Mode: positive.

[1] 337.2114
55.0546 3 C4H7+
60.0811 4 C3H10N+
67.0544 4 C5H7+
69.0700 6 C5H9+
70.0653 7 C4H8N+
72.0810 3 C4H10N+
79.0542 3 C6H7+
81.0698 4 C6H9+
84.0808 3 C5H10N+
85.0284 21 C4H5O2+
86.0964 16 C5H12N+
93.0698 5 C7H9+
95.0852 4 C7H11+
105.0697 3 C8H9+
107.0853 3 C8H11+
109.0759 12 C6H9N2+
110.0600 10 C6H8NO+
110.0708 3
132.1018 5 C6H14NO2+
133.1009 3
140.1063 5 C8H14NO+
144.0804 4 C10H10N+
145.1007 4 C11H13+
174.0910 6 C11H12NO+
177.1382 8 C11H17N2+
208.0964 3 C11H14NO3+
215.1274 10 C11H19O4+
216.1014 11
223.1441 30 C12H19N2O2+
235.1442 5 C13H19N2O2+
290.8957 3
303.1784 4
308.9083 4
311.1632 12
314.9255 4
337.2107 100 precursor
Call: Ion formula probably C18H29N2O4+. Confidence 0.57. Retention 3.6 min.

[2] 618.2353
70.0654 3
73.0287 3
79.0543 2
81.0336 3
81.0700 3
87.0441 5 C4H7O2+
89.0596 17 C4H9O2+
95.0488 2
133.0857 8
148.0037 100
187.1330 7 C10H19O3+
299.1374 9
484.2471 2
502.2593 14
520.2720 12 C26H43NNaO6S+ loss of H2O4S
538.2798 14 C26H45NNaO7S+ loss of SO3
Call: [M+Na]+ of C26H45NO10S2; a weak lead is CC(CCC(=O)NCCS(=O)(=O)O)C1CCC2C3C(OS(=O)(=O)O)C(O)C4CC(O)CCC4(C)C3CCC12C or something close to it. Class: Steroids and steroid derivatives. Confidence 0.51. Retention 3.9 min.

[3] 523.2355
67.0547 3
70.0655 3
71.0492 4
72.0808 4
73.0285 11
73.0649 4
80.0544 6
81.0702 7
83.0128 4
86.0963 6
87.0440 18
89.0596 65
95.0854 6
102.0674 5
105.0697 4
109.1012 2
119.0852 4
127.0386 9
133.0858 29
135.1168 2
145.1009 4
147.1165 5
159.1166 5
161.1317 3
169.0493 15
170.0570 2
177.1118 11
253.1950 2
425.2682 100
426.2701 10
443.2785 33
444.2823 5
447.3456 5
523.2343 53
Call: Neutral losses: SO3 to 443.2785. Small ions: 95.0854 C7H11+, 89.0596 C4H9O2+, 87.0440 C4H7O2+, 86.0963 C5H12N+, 81.0702 C6H9+, 73.0285 C3H5O2+. Ranked ion formulas (unconfirmed): C27H41O6P2+ 0.45; C27H39O8S+ 0.09. Retention 4.1 min.

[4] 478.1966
89.0597 8
110.0603 3 C6H8NO+
133.0852 4
152.0705 7 C8H10NO2+
166.0858 4 C9H12NO2+
194.0805 5 C10H12NO3+
227.1168 3 C14H15N2O+
239.1173 6 C15H15N2O+
251.1171 5 C16H15N2O+
253.1334 3 C16H17N2O+
255.1124 3 C15H15N2O2+
267.1125 4 C16H15N2O2+
269.1277 4 C16H17N2O2+
279.1125 3 C17H15N2O2+
283.1065 4 C16H15N2O3+
285.1226 9 C16H17N2O3+
297.1227 12 C17H17N2O3+
299.1373 5 C17H19N2O3+
317.1523 3 C22H21O2+
318.1593 18 C20H20N3O+
346.1555 8 C21H20N3O2+
355.1426 4 C23H19N2O2+
372.1701 6 C23H22N3O2+
373.1522 4
376.1668 3
377.1724 12
378.1799 3 C22H24N3O3+
390.1816 15 C23H24N3O3+ loss of C3H4O3
405.1683 8 C25H25O5+ loss of CH3N3O
418.1766 4 C24H24N3O4+ loss of C2H4O2
432.1935 4 C25H26N3O4+ loss of CH2O2
434.2093 3 C25H28N3O4+ loss of CO2
450.2019 37 C25H28N3O5+ loss of CO
451.2033 4
460.1858 6 C26H26N3O5+ loss of H2O
478.1968 100 precursor
Call: Likely formula C26H27N3O6 ([M+H]+, ion C26H28N3O6+). Class: Tetrapyrroles and derivatives. Confidence 0.77. Retention 4.3 min.

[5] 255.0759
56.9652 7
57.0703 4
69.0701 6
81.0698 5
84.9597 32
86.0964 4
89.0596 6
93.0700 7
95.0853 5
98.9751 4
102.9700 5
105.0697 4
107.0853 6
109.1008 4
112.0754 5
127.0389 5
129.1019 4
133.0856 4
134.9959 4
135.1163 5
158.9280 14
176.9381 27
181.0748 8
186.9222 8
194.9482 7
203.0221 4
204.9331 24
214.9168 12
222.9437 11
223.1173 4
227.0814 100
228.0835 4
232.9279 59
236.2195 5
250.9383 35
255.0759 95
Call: The ion is C14H11N2O3+. Retention 4.3 min.

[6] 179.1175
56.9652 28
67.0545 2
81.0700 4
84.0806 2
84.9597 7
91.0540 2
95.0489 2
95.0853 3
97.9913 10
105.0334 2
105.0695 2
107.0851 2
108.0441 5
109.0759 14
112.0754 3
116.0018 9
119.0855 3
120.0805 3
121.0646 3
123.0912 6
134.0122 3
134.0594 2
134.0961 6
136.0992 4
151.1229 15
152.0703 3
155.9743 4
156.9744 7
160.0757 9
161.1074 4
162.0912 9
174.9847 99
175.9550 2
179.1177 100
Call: Ion formula probably C10H15N2O+. Some main peaks are unassigned, so the spectrum may be mixed. Retention 4.3 min.

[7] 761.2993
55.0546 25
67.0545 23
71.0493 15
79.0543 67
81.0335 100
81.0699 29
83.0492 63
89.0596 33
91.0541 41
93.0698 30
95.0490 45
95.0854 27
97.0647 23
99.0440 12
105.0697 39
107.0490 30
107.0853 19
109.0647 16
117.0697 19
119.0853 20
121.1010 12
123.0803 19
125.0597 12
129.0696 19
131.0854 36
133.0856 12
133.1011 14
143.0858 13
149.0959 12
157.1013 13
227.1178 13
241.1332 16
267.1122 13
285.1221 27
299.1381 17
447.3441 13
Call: Small ions: 157.1013 C12H13+, 143.0858 C11H11+, 131.0854 C10H11+, 129.0696 C10H9+, 121.1010 C9H13+, 119.0853 C9H11+, 117.0697 C9H9+, 107.0853 C8H11+, 105.0697 C8H9+, 95.0854 C7H11+, 93.0698 C7H9+, 91.0541 C7H7+, 89.0596 C4H9O2+, 81.0699 C6H9+, 79.0543 C6H7+, 71.0493 C4H7O+, 67.0545 C5H7+, 55.0546 C4H7+. Retention 4.3 min.

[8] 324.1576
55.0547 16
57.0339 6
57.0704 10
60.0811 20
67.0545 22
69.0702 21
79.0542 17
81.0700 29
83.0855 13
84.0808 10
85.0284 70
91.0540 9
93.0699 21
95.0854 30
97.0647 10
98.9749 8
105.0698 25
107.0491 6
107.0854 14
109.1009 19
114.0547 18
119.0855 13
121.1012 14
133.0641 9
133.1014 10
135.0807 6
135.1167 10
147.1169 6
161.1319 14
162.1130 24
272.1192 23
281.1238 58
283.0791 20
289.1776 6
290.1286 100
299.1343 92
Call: Small ions: 162.1130 C7H16NO3+, 161.1319 C12H17+, 147.1169 C11H15+, 135.1167 C10H15+, 135.0807 C9H11O+, 121.1012 C9H13+, 119.0855 C9H11+, 114.0547 C5H8NO2+, 109.1009 C8H13+, 107.0854 C8H11+, 105.0698 C8H9+, 95.0854 C7H11+, 93.0699 C7H9+, 91.0540 C7H7+, 85.0284 C4H5O2+, 84.0808 C5H10N+, 83.0855 C6H11+, 81.0700 C6H9+, 79.0542 C6H7+, 69.0702 C5H9+, 67.0545 C5H7+, 60.0811 C3H10N+, 57.0704 C4H9+, 57.0339 C3H5O+, 55.0547 C4H7+. Retention 4.8 min.

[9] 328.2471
55.0547 10 C4H7+
57.0703 12 C4H9+
67.0545 48 C5H7+
69.0701 29 C5H9+
79.0543 37 C6H7+
81.0700 65 C6H9+
83.0855 15 C6H11+
84.0808 45
85.0284 92 C4H5O2+
87.0441 12 C4H7O2+
89.0597 69
91.0541 16 C7H7+
93.0698 84 C7H9+
95.0854 44 C7H11+
97.0647 10 C6H9O+
98.9841 14
105.0699 18 C8H9+
107.0854 73 C8H11+
109.1012 35 C8H13+
119.0852 21 C9H11+
121.1011 53 C9H13+
123.1166 10 C9H15+
129.1021 35
130.0861 25
133.0858 33
133.1008 22
135.1167 13 C10H15+
147.1167 20 C11H15+
149.1324 100 C11H17+
167.1427 23 C11H19O+
173.1169 19 C9H17O3+
185.1531 9 C11H21O2+
195.1374 10 C12H19O2+
269.1736 25 C15H25O4+ loss of C3H9N
275.2007 11 C18H27O2+ loss of 2 H2O + NH3
328.2486 29 precursor
Call: Ion formula probably C18H34NO4+. A better scan would help confirm this. Confidence 0.84. Retention 5.3 min.

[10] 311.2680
81.0687 1
89.0582 1
109.0758 1
109.0996 1
124.9373 2
235.2167 11 C15H27N2+ loss of C3H8O2
237.2323 2 C15H29N2+ loss of C3H6O2
249.2323 8 C16H29N2+ loss of C2H6O2
275.1995 1
275.2473 2
293.2579 53 C18H33N2O+ loss of H2O
294.2616 5
311.2685 100 precursor
Call: Likely formula C18H34N2O2 ([M+H]+, ion C18H35N2O2+). Confidence 0.76. Retention 5.4 min.

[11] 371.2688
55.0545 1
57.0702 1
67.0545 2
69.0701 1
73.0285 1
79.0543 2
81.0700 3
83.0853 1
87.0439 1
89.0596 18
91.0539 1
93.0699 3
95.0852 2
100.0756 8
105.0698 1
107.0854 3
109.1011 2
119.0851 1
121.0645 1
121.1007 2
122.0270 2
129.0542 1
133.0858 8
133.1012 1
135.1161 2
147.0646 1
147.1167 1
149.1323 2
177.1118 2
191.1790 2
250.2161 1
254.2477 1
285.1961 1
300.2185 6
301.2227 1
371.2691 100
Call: Small ions: 149.1323 C11H17+, 147.1167 C11H15+, 135.1161 C10H15+, 121.1007 C9H13+, 119.0851 C9H11+, 109.1011 C8H13+, 107.0854 C8H11+, 105.0698 C8H9+, 95.0852 C7H11+, 93.0699 C7H9+, 91.0539 C7H7+, 89.0596 C4H9O2+, 83.0853 C6H11+, 81.0700 C6H9+, 79.0543 C6H7+, 73.0285 C3H5O2+, 69.0701 C5H9+, 67.0545 C5H7+, 55.0545 C4H7+. Retention 5.5 min.

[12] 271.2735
72.0809 3
95.0854 2
183.1741 3
240.2319 100 C15H30NO+ loss of CH5N
241.2352 7
254.2474 14 C16H32NO+ loss of NH3
271.2738 30 precursor
Call: [M+H]+ of C16H34N2O; a weak lead is N-[3-(methylamino)propyl]dodecanamide, CCCCCCCCCCCC(=O)NCCCNC or something close to it. Confidence 0.67. Retention 5.5 min.
Ranked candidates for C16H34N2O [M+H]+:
N-[3-(methylamino)propyl]dodecanamide, CCCCCCCCCCCC(=O)NCCCNC: 67%
not listed: 33%

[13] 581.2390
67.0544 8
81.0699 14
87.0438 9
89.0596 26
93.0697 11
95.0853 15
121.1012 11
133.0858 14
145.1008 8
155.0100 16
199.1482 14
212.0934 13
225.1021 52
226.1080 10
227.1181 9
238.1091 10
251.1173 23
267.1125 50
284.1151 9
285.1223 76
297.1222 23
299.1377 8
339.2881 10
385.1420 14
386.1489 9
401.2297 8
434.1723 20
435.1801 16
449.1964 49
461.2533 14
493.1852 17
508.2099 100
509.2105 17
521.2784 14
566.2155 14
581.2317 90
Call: Neutral losses: C5H8O4 to 449.1964, C6H10O4 to 435.1801. Small ions: 145.1008 C11H13+, 121.1012 C9H13+, 95.0853 C7H11+, 93.0697 C7H9+, 89.0596 C4H9O2+, 87.0438 C4H7O2+, 81.0699 C6H9+, 67.0544 C5H7+. Retention 5.5 min.

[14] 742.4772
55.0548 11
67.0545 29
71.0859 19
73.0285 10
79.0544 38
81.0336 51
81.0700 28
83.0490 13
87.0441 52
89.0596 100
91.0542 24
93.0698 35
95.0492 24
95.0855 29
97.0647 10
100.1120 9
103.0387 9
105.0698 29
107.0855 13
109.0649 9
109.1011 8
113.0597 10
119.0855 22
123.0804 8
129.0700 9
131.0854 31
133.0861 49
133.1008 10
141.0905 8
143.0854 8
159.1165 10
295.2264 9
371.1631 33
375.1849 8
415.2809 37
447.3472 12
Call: Small ions: 159.1165 C12H15+, 143.0854 C11H11+, 131.0854 C10H11+, 129.0700 C10H9+, 119.0855 C9H11+, 109.1011 C8H13+, 109.0649 C7H9O+, 107.0855 C8H11+, 105.0698 C8H9+, 103.0387 C4H7O3+, 100.1120 C6H14N+, 95.0855 C7H11+, 95.0492 C6H7O+, 93.0698 C7H9+, 91.0542 C7H7+, 89.0596 C4H9O2+, 87.0441 C4H7O2+, 81.0700 C6H9+, 79.0544 C6H7+, 73.0285 C3H5O2+, 71.0859 C5H11+, 67.0545 C5H7+, 55.0548 C4H7+. Retention 5.6 min.

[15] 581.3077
55.0547 6 C4H7+
57.0702 4 C4H9+
67.0545 12 C5H7+
69.0701 12 C5H9+
79.0543 6 C6H7+
81.0336 11 C5H5O+
81.0699 18 C6H9+
83.0856 13 C6H11+
89.0597 5 C4H9O2+
91.0541 5 C7H7+
93.0698 8 C7H9+
95.0854 19 C7H11+
97.1011 11 C7H13+
98.9841 35 H4O4P+
105.0696 4
107.0854 7 C8H11+
109.0283 5 C6H5O2+
109.1012 11 C8H13+
111.1167 4
119.0853 7 C9H11+
121.1011 14 C9H13+
135.1167 13 C10H15+
147.0804 10 C10H11O+
149.1324 5 C11H17+
155.0103 100 C3H8O5P+
199.1481 4
247.2413 6 C18H31+
265.2524 13 C18H33O+
267.1223 13 C14H19O5+
317.0631 4 C9H18O10P+
339.2893 56 C21H39O3+
340.2932 6
401.2313 6
447.3458 4
461.2527 5
521.2721 7
Call: A weak lead: LPI 18:1, C27H51O12P, [M+H-H2O]+. Confidence 0.53. Retention 5.7 min.

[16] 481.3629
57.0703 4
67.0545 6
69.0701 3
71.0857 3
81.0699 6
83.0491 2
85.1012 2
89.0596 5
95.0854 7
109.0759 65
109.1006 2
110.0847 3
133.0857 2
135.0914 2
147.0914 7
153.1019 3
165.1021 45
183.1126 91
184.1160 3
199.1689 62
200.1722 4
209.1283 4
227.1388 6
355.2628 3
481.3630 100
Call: Ranked ion formulas (unconfirmed): C27H49N2O5+ 0.71. If C27H49N2O5+: assigned ions: 227.1388 C11H19N2O3+, 209.1283 C11H17N2O2+, 199.1689 C12H23O2+, 183.1126 C9H15N2O2+, 165.1021 C9H13N2O+, 147.0914 C9H11N2+, 109.0759 C6H9N2+, 95.0854 C7H11+, 81.0699 C6H9+, 67.0545 C5H7+, 57.0703 C4H9+. Retention 5.8 min.

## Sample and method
Sample origin: Homo sapiens
Mass spectrometer: Q Exactive
Study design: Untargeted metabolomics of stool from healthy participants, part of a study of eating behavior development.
This injection: clinical group: healthy; method: C18 RP-UHPLC, Q Exactive, positive mode; extract: ethanol-water (9:1); material: stool
Dataset: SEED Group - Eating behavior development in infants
